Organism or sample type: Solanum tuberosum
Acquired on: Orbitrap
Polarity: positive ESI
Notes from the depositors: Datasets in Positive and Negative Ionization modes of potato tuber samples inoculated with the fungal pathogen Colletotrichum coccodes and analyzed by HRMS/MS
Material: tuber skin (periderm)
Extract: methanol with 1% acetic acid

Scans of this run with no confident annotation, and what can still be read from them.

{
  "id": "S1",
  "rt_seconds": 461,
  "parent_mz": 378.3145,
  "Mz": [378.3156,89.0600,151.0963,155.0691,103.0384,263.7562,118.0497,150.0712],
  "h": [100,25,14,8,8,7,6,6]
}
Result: By mass alone: 118.0497 C4H8NO3+, 103.0384 C4H7O3+, 89.0600 C4H9O2+.

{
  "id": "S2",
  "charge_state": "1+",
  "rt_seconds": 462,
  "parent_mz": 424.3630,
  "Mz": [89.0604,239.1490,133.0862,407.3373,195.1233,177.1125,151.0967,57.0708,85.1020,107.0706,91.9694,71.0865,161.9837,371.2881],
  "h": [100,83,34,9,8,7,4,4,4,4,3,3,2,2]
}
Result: [M+NH4]+ of C22H46O6; probably Laureth-5, CCCCCCCCCCCCOCCOCCOCCOCCOCCO or a near isomer. Likely class: Organooxygen compounds. Confidence 0.76.
Structure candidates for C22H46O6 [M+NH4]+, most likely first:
0.48 Laureth-5, CCCCCCCCCCCCOCCOCCOCCOCCOCCO
0.17 CCCCCCCCCCC(C)OCCOCCOCCOCCOCCO
0.09 CCCCCCCCCC(CC)OCCOCCOCCOCCOCCO
0.04 CCCCCCCC(CCCC)OCCOCCOCCOCCOCCO
0.22 something else

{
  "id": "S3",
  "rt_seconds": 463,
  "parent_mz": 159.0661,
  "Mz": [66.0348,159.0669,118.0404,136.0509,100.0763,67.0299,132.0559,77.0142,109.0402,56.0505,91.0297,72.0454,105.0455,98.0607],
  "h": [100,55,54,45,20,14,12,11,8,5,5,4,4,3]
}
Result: Precursor loses HCN to 132.0559. Ion formula probably C8H7N4+. Confidence 0.66.

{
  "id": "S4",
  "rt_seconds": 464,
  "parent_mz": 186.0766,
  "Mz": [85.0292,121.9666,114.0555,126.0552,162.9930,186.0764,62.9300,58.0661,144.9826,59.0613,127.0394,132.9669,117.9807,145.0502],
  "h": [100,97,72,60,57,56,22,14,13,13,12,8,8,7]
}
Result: Precursor loses C2H4O2 to 126.0552. Ion formula probably C8H12NO4+. This ion alone may not settle the call. Confidence 0.88.

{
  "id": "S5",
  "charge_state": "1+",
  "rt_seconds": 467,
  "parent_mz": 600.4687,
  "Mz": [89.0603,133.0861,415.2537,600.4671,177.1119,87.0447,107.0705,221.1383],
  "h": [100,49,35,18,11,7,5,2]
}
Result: [M+NH4]+ of C30H62O10; probably Polidocanol, CCCCCCCCCCCCOCCOCCOCCOCCOCCOCCOCCOCCOCCO or a near isomer. Likely class: Organooxygen compounds. Confidence 0.85.
Structure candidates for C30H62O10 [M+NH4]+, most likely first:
0.85 Polidocanol, CCCCCCCCCCCCOCCOCCOCCOCCOCCOCCOCCOCCOCCO
0.15 something else

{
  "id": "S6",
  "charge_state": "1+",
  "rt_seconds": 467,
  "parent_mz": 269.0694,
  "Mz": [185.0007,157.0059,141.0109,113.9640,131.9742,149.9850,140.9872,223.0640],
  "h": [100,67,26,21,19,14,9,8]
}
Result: Probably not a sample metabolite as such: calcium adduct ion, CaC9H18O5Na+. Confidence 0.63.

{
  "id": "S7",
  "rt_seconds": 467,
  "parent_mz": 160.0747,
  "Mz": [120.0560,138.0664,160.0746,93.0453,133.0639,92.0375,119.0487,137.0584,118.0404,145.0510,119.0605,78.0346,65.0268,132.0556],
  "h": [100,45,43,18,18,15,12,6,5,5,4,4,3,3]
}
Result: Precursor loses HCN to 133.0639. By mass alone: 93.0453 C5H5N2+.

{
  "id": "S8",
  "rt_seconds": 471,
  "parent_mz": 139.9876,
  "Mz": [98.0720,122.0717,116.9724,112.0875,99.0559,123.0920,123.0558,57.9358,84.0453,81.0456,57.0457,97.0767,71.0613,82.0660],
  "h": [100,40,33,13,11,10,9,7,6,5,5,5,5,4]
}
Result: No annotation.

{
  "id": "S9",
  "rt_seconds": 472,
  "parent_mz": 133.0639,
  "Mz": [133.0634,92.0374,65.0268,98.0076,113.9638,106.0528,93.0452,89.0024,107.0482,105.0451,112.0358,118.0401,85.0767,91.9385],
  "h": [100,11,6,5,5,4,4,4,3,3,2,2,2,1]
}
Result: Precursor loses HCN to 106.0528. By mass alone: 118.0401 C6H4N3+, 105.0451 C6H5N2+, 93.0452 C5H5N2+.

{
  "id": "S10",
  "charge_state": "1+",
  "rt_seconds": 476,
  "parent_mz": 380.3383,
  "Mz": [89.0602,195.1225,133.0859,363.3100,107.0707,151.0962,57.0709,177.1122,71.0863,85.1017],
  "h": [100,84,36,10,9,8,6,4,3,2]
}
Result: Tentatively 3,6,9,12-Tetraoxatetracosan-1-ol, CCCCCCCCCCCCOCCOCCOCCOCCO or a related isomer (C20H42O5, [M+NH4]+). Likely class: Organooxygen compounds. Confidence 0.69.
Structure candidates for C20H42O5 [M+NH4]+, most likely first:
0.69 3,6,9,12-Tetraoxatetracosan-1-ol, CCCCCCCCCCCCOCCOCCOCCOCCO
0.09 2-[2-[2-(2-dodecan-2-yloxyethoxy)ethoxy]ethoxy]ethanol, CCCCCCCCCCC(C)OCCOCCOCCOCCO
0.06 2-[2-[2-(2-dodecan-3-yloxyethoxy)ethoxy]ethoxy]ethanol, CCCCCCCCCC(CC)OCCOCCOCCOCCO
0.16 something else

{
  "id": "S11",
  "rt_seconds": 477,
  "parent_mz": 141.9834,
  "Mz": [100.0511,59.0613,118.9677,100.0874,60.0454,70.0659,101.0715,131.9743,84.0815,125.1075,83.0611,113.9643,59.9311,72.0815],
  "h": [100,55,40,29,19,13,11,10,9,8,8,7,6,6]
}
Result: Unknown.

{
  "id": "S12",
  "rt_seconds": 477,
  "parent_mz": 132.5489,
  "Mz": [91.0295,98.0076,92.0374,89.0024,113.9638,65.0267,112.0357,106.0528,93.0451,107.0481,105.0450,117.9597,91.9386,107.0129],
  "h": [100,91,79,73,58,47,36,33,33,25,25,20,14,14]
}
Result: Not annotated.

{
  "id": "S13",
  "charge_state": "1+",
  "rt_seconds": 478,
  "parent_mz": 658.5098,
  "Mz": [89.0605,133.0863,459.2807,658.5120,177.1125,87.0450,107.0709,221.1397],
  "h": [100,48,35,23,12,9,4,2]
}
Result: Ion C33H72NO11+, likely [M+NH4]+ of C33H68O11; structure open. Likely class: Organooxygen compounds. Confidence 0.78.
Structure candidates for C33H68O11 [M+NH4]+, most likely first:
0.23 C13-Alcohol-10-ethoxylate, CCCCCCCCCCCCCOCCOCCOCCOCCOCCOCCOCCOCCOCCOCCO
0.20 CCCCCCCCCCCC(C)OCCOCCOCCOCCOCCOCCOCCOCCOCCOCCO
0.05 CC(C)CCCCCCCCCCOCCOCCOCCOCCOCCOCCOCCOCCOCCOCCO
0.52 something else

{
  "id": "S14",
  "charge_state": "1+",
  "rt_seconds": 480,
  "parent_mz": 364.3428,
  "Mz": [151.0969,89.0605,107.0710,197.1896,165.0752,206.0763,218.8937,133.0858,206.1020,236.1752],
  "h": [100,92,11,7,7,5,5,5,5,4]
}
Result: Tentatively 2-[2-(2-tetradecoxyethoxy)ethoxy]ethanol, CCCCCCCCCCCCCCOCCOCCOCCO or a related isomer (C20H42O4, [M+NH4]+). Likely class: Organooxygen compounds. Confidence 0.58.
Structure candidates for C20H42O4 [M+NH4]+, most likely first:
0.58 2-[2-(2-tetradecoxyethoxy)ethoxy]ethanol, CCCCCCCCCCCCCCOCCOCCOCCO
0.42 something else

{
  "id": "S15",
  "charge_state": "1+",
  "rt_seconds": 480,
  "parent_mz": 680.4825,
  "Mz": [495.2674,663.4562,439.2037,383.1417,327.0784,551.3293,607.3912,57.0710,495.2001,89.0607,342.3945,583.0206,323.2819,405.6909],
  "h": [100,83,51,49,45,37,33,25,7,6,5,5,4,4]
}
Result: Precursor loses NH3 to 663.4562. Likely Tris(2,4-di-tert-butylphenyl)phosphate, CC(C)(C)c1ccc(OP(=O)(Oc2ccc(C(C)(C)C)cc2C(C)(C)C)Oc2ccc(C(C)(C)C)cc2C(C)(C)C)c(C(C)(C)C)c1 (C42H63O4P, [M+NH4]+). Likely class: Organic phosphoric acids and derivatives. Confidence 0.83.
Structure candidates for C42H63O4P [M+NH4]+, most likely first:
0.83 Tris(2,4-di-tert-butylphenyl)phosphate, CC(C)(C)c1ccc(OP(=O)(Oc2ccc(C(C)(C)C)cc2C(C)(C)C)Oc2ccc(C(C)(C)C)cc2C(C)(C)C)c(C(C)(C)C)c1
0.17 something else

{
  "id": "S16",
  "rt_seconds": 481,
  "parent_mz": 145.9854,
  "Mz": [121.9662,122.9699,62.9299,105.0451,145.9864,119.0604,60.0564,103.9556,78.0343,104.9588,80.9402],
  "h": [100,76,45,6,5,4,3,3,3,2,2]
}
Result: Reads as inorganic or metal-containing ion. Confidence 0.80.

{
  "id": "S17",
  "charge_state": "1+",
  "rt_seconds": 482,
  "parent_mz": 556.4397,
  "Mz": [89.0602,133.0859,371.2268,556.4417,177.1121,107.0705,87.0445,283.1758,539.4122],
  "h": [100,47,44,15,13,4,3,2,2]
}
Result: [M+NH4]+ of C28H58O9; probably Octaethylene glycol monododecyl ether, CCCCCCCCCCCCOCCOCCOCCOCCOCCOCCOCCOCCO or a near isomer. Likely class: Organooxygen compounds. Confidence 0.74.
Structure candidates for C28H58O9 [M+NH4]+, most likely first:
0.74 Octaethylene glycol monododecyl ether, CCCCCCCCCCCCOCCOCCOCCOCCOCCOCCOCCOCCO
0.26 something else

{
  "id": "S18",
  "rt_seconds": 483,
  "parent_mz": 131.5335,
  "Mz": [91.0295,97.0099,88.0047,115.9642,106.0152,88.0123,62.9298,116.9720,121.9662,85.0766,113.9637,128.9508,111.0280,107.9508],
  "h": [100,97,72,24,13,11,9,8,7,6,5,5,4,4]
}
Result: No annotation.

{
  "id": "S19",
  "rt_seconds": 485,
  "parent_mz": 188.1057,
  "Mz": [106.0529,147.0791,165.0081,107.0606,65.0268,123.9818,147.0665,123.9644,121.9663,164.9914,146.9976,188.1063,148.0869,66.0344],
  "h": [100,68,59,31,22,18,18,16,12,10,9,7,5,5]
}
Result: By mass alone: 148.0869 C8H10N3+, 66.0344 C4H4N+.

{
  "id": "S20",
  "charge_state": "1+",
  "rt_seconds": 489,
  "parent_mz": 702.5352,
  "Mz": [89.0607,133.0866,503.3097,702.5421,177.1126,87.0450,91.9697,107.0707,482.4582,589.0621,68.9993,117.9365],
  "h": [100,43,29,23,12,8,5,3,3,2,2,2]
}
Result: Ion formula probably C35H76NO12+. Confidence 0.58.
Structure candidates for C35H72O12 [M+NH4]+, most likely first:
0.41 CCCCCCCCCCCCCOCCOCCOCCOCCOCCOCCOCCOCCOCCOCCOCCO
0.59 something else

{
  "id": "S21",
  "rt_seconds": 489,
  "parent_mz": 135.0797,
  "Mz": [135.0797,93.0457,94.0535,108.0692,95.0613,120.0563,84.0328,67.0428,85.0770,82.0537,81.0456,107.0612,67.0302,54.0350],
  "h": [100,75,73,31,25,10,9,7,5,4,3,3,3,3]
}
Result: Precursor loses HCN to 108.0692. By mass alone: 95.0613 C5H7N2+.

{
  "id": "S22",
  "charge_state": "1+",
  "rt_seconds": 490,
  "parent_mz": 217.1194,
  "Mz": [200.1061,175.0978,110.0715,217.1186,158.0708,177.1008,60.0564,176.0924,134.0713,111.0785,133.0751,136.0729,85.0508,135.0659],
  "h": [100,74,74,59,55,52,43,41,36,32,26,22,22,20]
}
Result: Ion formula probably C10H13N6+. This scan alone may not settle the call. Confidence 0.76.

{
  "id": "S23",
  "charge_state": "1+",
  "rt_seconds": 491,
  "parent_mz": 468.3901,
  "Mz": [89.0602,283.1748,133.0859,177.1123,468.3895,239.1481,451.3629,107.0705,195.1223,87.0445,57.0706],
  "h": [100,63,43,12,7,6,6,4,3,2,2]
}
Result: Ion C24H54NO7+, likely [M+NH4]+ of C24H50O7; structure open. Likely class: Organooxygen compounds. Confidence 0.84.
Structure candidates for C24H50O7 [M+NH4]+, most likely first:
0.38 Hexaethylene glycol monododecyl ether, CCCCCCCCCCCCOCCOCCOCCOCCOCCOCCO
0.05 CCCCCCCCCCC(C)OCCOCCOCCOCCOCCOCCO (in silico)
0.57 something else

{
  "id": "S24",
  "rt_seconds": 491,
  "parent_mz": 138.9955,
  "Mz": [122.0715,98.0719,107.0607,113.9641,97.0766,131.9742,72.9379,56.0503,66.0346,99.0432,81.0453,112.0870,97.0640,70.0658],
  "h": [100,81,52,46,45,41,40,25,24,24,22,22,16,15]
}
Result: No confident match or formula.

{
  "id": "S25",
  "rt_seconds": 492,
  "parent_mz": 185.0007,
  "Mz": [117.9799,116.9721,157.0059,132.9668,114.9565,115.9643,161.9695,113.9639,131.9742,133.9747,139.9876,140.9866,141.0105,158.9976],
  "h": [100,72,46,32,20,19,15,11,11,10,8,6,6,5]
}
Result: Reads as inorganic or metal-containing ion. Confidence 0.80.

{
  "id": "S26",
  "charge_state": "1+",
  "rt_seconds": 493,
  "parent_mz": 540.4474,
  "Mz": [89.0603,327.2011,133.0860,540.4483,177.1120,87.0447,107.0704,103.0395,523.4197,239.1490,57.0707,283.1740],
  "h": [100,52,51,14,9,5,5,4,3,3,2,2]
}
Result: Tentatively CCCCCCCCCCCCCCOCCOCCOCCOCCOCCOCCOCCO or a related isomer (C28H58O8, [M+NH4]+). Likely class: Organooxygen compounds. Confidence 0.61.
Structure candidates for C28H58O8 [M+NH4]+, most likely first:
0.61 CCCCCCCCCCCCCCOCCOCCOCCOCCOCCOCCOCCO
0.39 something else

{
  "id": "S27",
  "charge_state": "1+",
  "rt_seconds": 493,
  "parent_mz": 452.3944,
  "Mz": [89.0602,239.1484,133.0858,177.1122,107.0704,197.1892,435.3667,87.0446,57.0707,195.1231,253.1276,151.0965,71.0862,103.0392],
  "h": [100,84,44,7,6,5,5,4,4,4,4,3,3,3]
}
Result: [M+NH4]+ of C24H50O6; probably CCCCCCCCCCCCCCOCCOCCOCCOCCOCCO or a near isomer. Likely class: Organooxygen compounds. Confidence 0.75.
Structure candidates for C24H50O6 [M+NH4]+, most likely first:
0.75 CCCCCCCCCCCCCCOCCOCCOCCOCCOCCO
0.25 something else

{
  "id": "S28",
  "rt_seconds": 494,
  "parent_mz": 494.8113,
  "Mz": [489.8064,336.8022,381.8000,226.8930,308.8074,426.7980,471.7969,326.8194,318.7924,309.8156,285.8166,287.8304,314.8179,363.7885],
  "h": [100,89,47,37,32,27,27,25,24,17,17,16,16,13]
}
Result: Reads as inorganic or metal-containing ion. Confidence 0.80.

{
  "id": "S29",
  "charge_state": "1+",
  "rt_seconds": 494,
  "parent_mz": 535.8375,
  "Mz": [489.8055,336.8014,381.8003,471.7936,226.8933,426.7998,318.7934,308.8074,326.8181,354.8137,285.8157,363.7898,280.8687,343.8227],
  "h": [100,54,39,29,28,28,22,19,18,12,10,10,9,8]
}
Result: Reads as inorganic or metal-containing ion. Confidence 0.80.
